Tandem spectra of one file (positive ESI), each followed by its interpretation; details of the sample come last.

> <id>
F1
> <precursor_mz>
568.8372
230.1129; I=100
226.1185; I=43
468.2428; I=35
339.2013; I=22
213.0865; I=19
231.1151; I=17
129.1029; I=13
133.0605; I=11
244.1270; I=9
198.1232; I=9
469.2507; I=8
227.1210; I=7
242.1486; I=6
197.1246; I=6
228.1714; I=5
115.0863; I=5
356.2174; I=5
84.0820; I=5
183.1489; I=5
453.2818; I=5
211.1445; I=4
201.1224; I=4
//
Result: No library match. No formula scored well. By mass alone: 115.0863 C5H11N2O+, 84.0820 C5H10N+. Retention time: 4.5 min.

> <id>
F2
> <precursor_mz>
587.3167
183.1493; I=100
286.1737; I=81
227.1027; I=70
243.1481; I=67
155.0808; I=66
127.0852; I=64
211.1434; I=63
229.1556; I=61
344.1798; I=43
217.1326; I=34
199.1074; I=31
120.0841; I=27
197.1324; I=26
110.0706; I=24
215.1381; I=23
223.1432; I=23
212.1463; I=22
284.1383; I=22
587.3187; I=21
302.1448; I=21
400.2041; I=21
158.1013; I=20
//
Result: Likely formula C29H42N6O7 ([M+H]+, ion C29H43N6O7+). Likely class: Polypeptides. This scan alone may not settle the call. Retention time: 4.7 min.
Fragment ions: 110.0706 C5H8N3+; 183.1493 C10H19N2O+; 197.1324 C15H17+; 199.1074 C9H15N2O3+; 229.1556 C11H21N2O3+; 286.1737 C8H24N5O6+; 302.1448 C11H20N5O5+; 344.1798 C15H26N3O6+; 587.3187 C29H43N6O7+ (precursor)

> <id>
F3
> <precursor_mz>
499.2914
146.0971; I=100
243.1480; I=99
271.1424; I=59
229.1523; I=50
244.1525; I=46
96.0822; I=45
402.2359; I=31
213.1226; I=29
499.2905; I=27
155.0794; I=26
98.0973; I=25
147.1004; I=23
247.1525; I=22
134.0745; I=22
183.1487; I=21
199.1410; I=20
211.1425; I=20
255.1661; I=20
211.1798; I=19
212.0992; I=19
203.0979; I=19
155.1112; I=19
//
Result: Likely formula C27H38N4O5 ([M+H]+, ion C27H39N4O5+). This scan alone may not settle the call. Retention time: 5.0 min.
Fragment ions: 96.0822 C6H10N+; 98.0973 C6H12N+; 146.0971 C10H12N+; 183.1487 C10H19N2O+; 211.1798 C12H23N2O+; 247.1525 C12H23O5+; 255.1661 C8H23N4O5+; 402.2359 C22H32N3O4+ (loss of C5H7NO); 499.2905 C27H39N4O5+ (precursor)

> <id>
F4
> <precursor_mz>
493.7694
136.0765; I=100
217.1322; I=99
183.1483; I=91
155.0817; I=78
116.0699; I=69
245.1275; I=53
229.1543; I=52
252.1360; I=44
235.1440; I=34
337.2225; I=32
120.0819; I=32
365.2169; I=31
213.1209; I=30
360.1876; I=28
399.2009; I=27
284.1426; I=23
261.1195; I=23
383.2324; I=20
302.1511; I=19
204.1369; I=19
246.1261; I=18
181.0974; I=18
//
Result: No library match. No formula scored well. By mass alone: 116.0699 C5H10NO2+. Retention time: 5.2 min.

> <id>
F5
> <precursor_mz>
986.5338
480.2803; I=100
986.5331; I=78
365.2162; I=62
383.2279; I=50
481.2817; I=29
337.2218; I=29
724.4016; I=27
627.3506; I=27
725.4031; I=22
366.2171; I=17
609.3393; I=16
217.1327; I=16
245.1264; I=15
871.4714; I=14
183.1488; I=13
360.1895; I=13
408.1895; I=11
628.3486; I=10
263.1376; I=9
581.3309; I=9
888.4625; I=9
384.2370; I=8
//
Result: [M+H]+ of C51H71N9O11; a weak lead is CCC(C)C(NC(=O)C1CCCN1C(=O)CNC(=O)C1CCCN1C(=O)C(Cc1ccccc1)NC(=O)C1CCCN1C(=O)C(Cc1ccc(O)cc1)NC(=O)C(N)C(C)C)C(=O)N1CCCC1C(=O)O or something close to it. Likely class: Carboxylic acids and derivatives. Retention time: 5.2 min.
Chance of each structure for C51H71N9O11 [M+H]+: CCC(C)C(NC(=O)C1CCCN1C(=O)CNC(=O)C1CCCN1C(=O)C(Cc1ccccc1)NC(=O)C1CCCN1C(=O)C(Cc1ccc(O)cc1)NC(=O)C(N)C(C)C)C(=O)N1CCCC1C(=O)O, p=0.51; CC(C)CC(NC(=O)C1CCCN1C(=O)CNC(=O)C1CCCN1C(=O)C(Cc1ccccc1)NC(=O)C1CCCN1C(=O)C(Cc1ccc(O)cc1)NC(=O)C(N)C(C)C)C(=O)N1CCCC1C(=O)O (in silico), p=0.03; not listed, p=0.46
Fragment ions: 183.1488 C10H19N2O+; 986.5331 C51H72N9O11+ (precursor)

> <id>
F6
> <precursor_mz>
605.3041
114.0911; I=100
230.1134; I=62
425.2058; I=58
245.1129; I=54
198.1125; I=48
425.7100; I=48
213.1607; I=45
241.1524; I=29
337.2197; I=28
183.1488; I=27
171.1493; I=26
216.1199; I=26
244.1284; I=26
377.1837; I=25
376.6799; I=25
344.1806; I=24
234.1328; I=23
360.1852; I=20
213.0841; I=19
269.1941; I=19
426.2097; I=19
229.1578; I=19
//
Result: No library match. No formula scored well. Retention time: 5.4 min.

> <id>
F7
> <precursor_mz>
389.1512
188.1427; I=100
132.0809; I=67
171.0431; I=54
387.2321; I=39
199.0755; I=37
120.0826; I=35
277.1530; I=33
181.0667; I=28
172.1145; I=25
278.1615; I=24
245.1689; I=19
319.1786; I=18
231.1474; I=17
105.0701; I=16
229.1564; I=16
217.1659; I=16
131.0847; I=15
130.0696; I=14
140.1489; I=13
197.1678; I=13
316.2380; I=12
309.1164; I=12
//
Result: Likely formula C20H24N2O4S ([M+H]+, ion C20H25N2O4S+). This scan alone may not settle the call. Retention time: 5.4 min.
Chance of each structure for C20H24N2O4S [M+H]+: CCOc1ccc2ccccc2c1C(=O)N1CCN(S(=O)(=O)C2CC2)CC1, p=0.35; CCOc1ccc2ccccc2c1C(=O)NCC1NC(C(=O)O)C(C)(C)S1, p=0.13; C=CS(=O)(=O)NCC1CCN(C(=O)c2c(OCC)ccc3ccccc23)C1, p=0.05; not listed, p=0.47
Fragment ions: 105.0701 C8H9+; 120.0826 C8H10N+; 130.0696 C6H12NS+; 131.0847 C10H11+; 132.0809 C9H10N+; 188.1427 C13H18N+; 277.1530 C15H21N2O3+

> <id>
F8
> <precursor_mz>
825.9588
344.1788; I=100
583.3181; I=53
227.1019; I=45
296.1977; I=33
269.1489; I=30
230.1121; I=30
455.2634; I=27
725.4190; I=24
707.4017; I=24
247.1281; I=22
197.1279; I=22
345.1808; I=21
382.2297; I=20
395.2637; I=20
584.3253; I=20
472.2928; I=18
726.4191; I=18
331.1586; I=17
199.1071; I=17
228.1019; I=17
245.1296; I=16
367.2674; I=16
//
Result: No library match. No formula scored well. Retention time: 5.4 min.

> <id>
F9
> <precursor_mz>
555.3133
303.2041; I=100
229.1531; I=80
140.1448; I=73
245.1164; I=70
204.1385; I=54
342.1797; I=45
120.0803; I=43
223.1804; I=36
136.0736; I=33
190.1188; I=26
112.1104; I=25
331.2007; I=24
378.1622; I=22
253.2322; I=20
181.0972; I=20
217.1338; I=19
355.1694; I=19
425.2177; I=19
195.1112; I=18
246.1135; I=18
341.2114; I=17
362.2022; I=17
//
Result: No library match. No formula scored well. By mass alone: 140.1448 C9H18N+. Retention time: 5.9 min.

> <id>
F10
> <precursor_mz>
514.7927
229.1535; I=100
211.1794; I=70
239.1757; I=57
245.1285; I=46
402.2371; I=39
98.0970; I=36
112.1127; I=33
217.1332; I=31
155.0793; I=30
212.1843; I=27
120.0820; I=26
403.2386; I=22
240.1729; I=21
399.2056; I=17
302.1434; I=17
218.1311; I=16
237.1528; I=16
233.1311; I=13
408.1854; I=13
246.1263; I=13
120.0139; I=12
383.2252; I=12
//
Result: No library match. No formula scored well. By mass alone: 112.1127 C7H14N+, 98.0970 C6H12N+. Retention time: 5.9 min.

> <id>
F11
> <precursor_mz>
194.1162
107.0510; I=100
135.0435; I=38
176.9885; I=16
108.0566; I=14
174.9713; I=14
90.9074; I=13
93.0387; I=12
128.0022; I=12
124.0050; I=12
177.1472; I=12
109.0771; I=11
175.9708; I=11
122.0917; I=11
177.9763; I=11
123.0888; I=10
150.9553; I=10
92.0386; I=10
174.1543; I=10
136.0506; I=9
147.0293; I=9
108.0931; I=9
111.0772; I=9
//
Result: Tentative composition C11H16NO2+. Retention time: 5.9 min.

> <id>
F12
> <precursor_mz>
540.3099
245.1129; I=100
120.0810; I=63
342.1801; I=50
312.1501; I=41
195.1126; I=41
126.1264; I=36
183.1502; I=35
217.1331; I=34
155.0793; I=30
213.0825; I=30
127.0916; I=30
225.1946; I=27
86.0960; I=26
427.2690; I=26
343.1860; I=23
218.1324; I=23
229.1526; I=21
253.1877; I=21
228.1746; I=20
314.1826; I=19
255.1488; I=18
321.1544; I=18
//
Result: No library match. No formula scored well. By mass alone: 126.1264 C8H16N+, 86.0960 C5H12N+. Retention time: 6.0 min.

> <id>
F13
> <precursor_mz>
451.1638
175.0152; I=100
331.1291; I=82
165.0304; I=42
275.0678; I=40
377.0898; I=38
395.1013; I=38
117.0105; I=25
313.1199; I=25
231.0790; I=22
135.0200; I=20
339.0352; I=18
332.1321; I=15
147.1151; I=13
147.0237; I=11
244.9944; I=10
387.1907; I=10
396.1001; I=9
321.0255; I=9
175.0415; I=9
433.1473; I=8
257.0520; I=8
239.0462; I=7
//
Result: Tentative composition C19H33O8P2+. Retention time: 6.1 min.
Fragment ions: 135.0200 C4H8O3P+; 165.0304 C5H10O4P+; 175.0152 C6H8O4P+; 175.0415 C10H7O3+; 257.0520 C11H15O3P2+; 313.1199 C15H22O5P+; 377.0898 C15H23O7P2+ (loss of C4H10O); 395.1013 C15H25O8P2+ (loss of C4H8)

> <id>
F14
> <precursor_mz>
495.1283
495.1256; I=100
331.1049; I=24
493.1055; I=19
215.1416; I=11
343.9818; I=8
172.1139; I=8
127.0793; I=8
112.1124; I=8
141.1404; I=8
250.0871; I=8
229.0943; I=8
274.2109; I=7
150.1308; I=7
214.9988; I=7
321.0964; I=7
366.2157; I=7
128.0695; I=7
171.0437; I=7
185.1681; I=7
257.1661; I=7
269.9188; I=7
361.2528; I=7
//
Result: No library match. No formula scored well. By mass alone: 141.1404 C8H17N2+, 112.1124 C7H14N+. Retention time: 6.4 min.

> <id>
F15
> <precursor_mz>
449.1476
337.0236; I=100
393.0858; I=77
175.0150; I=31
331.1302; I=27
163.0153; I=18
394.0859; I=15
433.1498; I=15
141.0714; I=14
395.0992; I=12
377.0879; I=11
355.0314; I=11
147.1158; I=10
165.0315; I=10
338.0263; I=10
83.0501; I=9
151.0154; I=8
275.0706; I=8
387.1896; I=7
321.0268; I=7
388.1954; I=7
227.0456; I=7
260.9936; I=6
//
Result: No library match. Tentative formulas, best first: C21H26N2O7P+ (score 0.10, explains 81%). Neutral losses: C4H8 to 393.0858. Retention time: 6.4 min.

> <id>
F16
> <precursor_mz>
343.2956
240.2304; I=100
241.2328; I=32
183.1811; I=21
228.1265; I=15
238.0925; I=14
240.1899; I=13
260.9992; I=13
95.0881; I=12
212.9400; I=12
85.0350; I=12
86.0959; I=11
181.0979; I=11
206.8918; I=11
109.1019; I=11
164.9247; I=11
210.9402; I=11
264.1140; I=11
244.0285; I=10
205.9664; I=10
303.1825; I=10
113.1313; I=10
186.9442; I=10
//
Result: Tentative composition C19H39N2O3+. Some main peaks are unassigned, so the spectrum may be mixed. Retention time: 6.4 min.

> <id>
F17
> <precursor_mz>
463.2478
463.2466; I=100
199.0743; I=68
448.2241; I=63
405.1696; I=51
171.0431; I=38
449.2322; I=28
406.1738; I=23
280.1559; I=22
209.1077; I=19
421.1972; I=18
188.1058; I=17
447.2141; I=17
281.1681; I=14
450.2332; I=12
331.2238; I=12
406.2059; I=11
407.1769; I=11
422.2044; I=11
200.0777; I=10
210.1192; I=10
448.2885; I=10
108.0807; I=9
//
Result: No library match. Tentative formulas, best first: C21H39N2O7S+ (score 0.09, explains 86%). Retention time: 6.5 min.

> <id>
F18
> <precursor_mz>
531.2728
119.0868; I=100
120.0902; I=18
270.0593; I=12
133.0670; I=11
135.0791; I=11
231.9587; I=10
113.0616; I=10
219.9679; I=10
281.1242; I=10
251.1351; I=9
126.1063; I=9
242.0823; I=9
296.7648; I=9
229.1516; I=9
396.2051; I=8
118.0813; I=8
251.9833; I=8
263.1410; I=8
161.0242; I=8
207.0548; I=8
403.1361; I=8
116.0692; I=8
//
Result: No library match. No formula scored well. By mass alone: 116.0692 C5H10NO2+, 113.0616 C6H9O2+. Retention time: 7.2 min.

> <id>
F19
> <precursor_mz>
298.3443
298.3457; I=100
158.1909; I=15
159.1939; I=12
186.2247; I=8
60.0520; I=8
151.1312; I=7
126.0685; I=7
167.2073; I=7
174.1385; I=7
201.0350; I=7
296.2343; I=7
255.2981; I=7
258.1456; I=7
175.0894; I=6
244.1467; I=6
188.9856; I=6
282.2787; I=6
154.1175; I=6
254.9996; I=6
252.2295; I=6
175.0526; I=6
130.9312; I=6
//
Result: Tentative composition C20H44N+. This scan alone may not settle the call. Retention time: 7.6 min.

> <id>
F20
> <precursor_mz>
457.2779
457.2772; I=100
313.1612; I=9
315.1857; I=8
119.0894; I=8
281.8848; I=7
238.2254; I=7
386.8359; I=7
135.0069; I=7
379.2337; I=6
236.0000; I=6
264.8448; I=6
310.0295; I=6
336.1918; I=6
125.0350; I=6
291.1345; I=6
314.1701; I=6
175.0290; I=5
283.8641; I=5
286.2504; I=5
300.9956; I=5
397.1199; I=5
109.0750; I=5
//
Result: Tentative composition C22H42NaO8+. This ion alone may not settle the call. Retention time: 7.7 min.

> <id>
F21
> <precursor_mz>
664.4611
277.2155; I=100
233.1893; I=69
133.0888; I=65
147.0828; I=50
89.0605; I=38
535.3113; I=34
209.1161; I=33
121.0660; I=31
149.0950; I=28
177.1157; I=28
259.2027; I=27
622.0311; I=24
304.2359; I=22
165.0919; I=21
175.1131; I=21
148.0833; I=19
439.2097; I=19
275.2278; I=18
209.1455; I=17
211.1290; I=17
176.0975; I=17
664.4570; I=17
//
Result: The ion is C34H66NO11+. This scan alone may not settle the call. Retention time: 7.7 min.
Fragment ions: 89.0605 C4H9O2+; 121.0660 C8H9O+; 147.0828 C10H11O+; 149.0950 C10H13O+; 165.0919 C10H13O2+; 175.1131 C12H15O+; 209.1161 C12H17O3+; 233.1893 C16H25O+; 277.2155 C18H29O2+; 535.3113 C26H47O11+

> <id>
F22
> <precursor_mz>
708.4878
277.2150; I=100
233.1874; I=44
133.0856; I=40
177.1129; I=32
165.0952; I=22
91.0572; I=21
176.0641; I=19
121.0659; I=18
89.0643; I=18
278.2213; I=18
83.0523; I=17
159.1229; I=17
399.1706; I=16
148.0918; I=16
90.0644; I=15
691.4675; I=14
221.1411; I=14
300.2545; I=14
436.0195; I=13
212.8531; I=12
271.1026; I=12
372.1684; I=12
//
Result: Tentative composition C36H70NO12+. Retention time: 7.7 min.
Chance of each structure for C36H66O12 [M+NH4]+: CCCCCCCCc1ccc(OCCOCCOCCOCCOCCOCCOCCOCCOCCOCCOCCO)cc1, p=0.06; Octoxynol-11, CC(C)(C)CC(C)(C)c1ccc(OCCOCCOCCOCCOCCOCCOCCOCCOCCOCCOCCO)cc1, p=0.05; not listed, p=0.89
Fragment ions: 121.0659 C8H9O+; 133.0856 C6H13O3+; 177.1129 C8H17O4+; 221.1411 C10H21O5+; 271.1026 C9H19O9+; 277.2150 C18H29O2+; 300.2545 C17H34NO3+; 372.1684 C17H26NO8+; 691.4675 C36H67O12+ (loss of NH3)

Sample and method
Organism: Staphylococcus aureus
Instrument: maxis
Preparation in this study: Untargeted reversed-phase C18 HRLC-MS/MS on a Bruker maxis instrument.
Medium: RPMI
Project: UCSD U01 iARM Preliminary Metabolomics Untargeted RP-C18
Tags: UCSD U01
